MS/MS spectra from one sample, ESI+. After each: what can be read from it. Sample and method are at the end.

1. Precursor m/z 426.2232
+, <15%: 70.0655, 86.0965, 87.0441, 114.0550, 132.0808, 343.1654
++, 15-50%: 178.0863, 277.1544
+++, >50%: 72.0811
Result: Tentative composition C20H32N3O7+. Another ion of the same compound would help confirm this. RT = 2.8 min

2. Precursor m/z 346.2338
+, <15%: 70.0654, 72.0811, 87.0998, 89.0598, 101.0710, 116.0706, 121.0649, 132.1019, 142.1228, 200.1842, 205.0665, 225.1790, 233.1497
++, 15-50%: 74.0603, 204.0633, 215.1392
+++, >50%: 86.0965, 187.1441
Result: Fragment formulas: 187.1441 C9H19N2O2+, 86.0965 C5H12N+. Tentatively Thr-Leu-Ile, CCC(C)C(NC(=O)C(CC(C)C)NC(=O)C(N)C(C)O)C(=O)O or a related isomer (C16H31N3O5, [M+H]+). RT = 2.8 min.
Ranked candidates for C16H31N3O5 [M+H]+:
  Thr-Ile-Ile, CCC(C)C(NC(=O)C(NC(=O)C(N)C(C)O)C(C)CC)C(=O)O 0.13
  Thr-Ile-Leu, CCC(C)C(NC(=O)C(N)C(C)O)C(=O)NC(CC(C)C)C(=O)O 0.07
  Thr-Leu-Ile, CCC(C)C(NC(=O)C(CC(C)C)NC(=O)C(N)C(C)O)C(=O)O 0.05
  other 0.75

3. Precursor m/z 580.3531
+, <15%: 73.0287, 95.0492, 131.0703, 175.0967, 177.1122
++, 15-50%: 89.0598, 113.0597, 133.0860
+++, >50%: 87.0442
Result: Assigned ions: 89.0598 C4H9O2+, 87.0442 C4H7O2+. Tentative composition C24H54NO14+. Class: Organooxygen compounds. RT = 2.8 min.
Ranked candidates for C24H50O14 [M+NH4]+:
  OCCOCCOCCOCCOCCOCCOCCOCCOCCOCCOCCOCCOO 0.20
  OCCOCCOCCOCCOCCOCCOOCCOCCOCCOCCOCCOCCO 0.04
  other 0.76

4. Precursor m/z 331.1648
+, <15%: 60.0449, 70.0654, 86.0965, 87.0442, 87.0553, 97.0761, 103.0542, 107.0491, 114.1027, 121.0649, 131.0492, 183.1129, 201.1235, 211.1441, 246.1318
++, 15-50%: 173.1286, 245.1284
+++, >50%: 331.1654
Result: Likely formula C18H22N2O4 ([M+H]+, ion C18H23N2O4+). This scan alone may not settle the call. RT = 2.8 min

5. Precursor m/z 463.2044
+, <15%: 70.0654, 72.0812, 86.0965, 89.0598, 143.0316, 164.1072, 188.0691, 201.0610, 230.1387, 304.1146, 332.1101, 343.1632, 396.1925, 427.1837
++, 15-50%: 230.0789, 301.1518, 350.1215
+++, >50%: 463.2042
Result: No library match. No formula scored well. Mass differences fit 2 H2O to 427.1837, C6H10O5 to 301.1518. Small ions: 164.1072 C10H14NO+, 89.0598 C4H9O2+, 86.0965 C5H12N+, 72.0812 C4H10N+, 70.0654 C4H8N+. Possible markers: 89.0598 (polyethylene glycol unit), 86.0965 (leucine or isoleucine immonium), 70.0654 (proline immonium). RT = 2.8 min

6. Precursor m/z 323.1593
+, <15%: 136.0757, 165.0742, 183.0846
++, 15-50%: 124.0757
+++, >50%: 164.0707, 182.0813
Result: Main product ions: 182.0813 C9H12NO3+, 164.0707 C9H10NO2+. Tentative composition C16H23N2O5+. RT = 2.8 min

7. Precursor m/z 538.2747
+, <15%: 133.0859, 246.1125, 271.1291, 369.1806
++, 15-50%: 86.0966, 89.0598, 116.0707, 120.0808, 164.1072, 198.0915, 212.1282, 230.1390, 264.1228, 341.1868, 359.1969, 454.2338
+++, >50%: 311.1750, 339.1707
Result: Likely formula C26H39N3O9 ([M+H]+, ion C26H40N3O9+). This scan alone may not settle the call. RT = 2.8 min

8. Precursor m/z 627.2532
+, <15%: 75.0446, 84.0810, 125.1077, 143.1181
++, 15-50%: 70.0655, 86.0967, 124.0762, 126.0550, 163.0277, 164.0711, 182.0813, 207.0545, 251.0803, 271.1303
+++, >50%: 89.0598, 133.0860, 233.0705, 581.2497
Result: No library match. No formula scored well. Mass differences fit CH2O2 to 581.2497. Small ions: 126.0550 C6H8NO2+, 125.1077 C7H13N2+, 124.0762 C7H10NO+, 89.0598 C4H9O2+, 86.0967 C5H12N+, 84.0810 C5H10N+, 75.0446 C3H7O2+, 70.0655 C4H8N+. Possible markers: 89.0598 (polyethylene glycol unit), 86.0967 (leucine or isoleucine immonium), 70.0655 (proline immonium). RT = 2.8 min

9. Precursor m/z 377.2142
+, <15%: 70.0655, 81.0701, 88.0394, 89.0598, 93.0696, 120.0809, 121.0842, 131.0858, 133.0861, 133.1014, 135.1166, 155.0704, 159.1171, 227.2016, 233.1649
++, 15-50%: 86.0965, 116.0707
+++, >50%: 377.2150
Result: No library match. No formula scored well. Small ions: 159.1171 C12H15+, 135.1166 C10H15+, 120.0809 C8H10N+, 116.0707 C5H10NO2+, 89.0598 C4H9O2+, 88.0394 C3H6NO2+, 86.0965 C5H12N+, 70.0655 C4H8N+. Possible markers: 120.0809 (phenylalanine immonium), 89.0598 (polyethylene glycol unit), 86.0965 (leucine or isoleucine immonium). RT = 2.8 min

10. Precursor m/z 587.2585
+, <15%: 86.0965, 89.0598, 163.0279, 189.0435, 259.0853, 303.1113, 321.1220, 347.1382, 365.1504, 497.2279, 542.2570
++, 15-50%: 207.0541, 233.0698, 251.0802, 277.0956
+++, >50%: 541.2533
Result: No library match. No formula scored well. Mass differences fit CH2O2 to 541.2533. Small ions: 89.0598 C4H9O2+. RT = 2.9 min

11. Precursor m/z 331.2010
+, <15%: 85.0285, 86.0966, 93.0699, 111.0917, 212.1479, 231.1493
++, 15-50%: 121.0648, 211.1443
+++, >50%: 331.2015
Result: Tentative composition C19H27N2O3+. RT = 2.9 min

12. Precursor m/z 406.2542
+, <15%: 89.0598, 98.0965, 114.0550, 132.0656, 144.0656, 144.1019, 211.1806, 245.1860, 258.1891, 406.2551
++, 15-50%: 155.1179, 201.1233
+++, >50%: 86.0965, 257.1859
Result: Fragments: 257.1859 C13H25N2O3+, 201.1233 C9H17N2O3+, 155.1179 C8H15N2O+, 144.1019 C7H14NO2+, 114.0550 C5H8NO2+, 86.0965 C5H12N+. Tentative composition C18H36N3O7+. RT = 2.9 min

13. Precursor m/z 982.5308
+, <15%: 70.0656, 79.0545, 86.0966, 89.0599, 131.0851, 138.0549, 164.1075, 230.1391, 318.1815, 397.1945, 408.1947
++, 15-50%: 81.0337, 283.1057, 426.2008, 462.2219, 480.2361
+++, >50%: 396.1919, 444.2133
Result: Tentative composition C44H73N10O15+. What was isolated is the M+1 isotope of that ion. RT = 2.9 min

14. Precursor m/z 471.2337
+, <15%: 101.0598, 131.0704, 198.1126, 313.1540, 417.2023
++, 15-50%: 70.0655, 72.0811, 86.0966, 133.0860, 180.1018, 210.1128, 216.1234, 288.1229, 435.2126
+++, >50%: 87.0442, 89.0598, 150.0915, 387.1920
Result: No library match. Ranked ion formulas (unconfirmed): C22H35N2O9+ (91% of fragment height). The first would be C22H34N2O9 as [M+H]+. Mass differences fit 2 H2O to 435.2126, 3 H2O to 417.2023. Small ions: 150.0915 C9H12NO+, 131.0704 C6H11O3+, 101.0598 C5H9O2+, 89.0598 C4H9O2+, 87.0442 C4H7O2+, 86.0966 C5H12N+, 72.0811 C4H10N+, 70.0655 C4H8N+. Possible markers: 89.0598 (polyethylene glycol unit), 86.0966 (leucine or isoleucine immonium), 70.0655 (proline immonium). RT = 2.9 min

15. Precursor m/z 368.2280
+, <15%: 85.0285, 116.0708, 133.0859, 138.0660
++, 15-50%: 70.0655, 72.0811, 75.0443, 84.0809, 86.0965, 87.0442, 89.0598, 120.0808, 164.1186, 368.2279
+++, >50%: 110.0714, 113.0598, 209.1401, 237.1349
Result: Main product ions: 209.1401 C10H17N4O+, 113.0598 C6H9O2+, 110.0714 C5H8N3+. Likely formula C17H29N5O4 ([M+H]+, ion C17H30N5O4+). RT = 2.9 min.
Ranked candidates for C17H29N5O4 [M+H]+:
  CCC(C)C(NC(=O)C(NC(=O)C(N)Cc1cnc[nH]1)C(C)C)C(=O)O 0.17
  CC(C)CC(NC(=O)C(NC(=O)C(N)Cc1cnc[nH]1)C(C)C)C(=O)O 0.06
  other 0.77

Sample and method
Organism: Homo sapiens
Mass spectrometer: Q Exactive
Study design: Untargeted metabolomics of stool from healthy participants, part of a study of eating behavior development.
Clinical group: healthy
Extract: ethanol-water (9:1)
Material: stool
Method: C18 RP-UHPLC, Q Exactive, positive mode
Study: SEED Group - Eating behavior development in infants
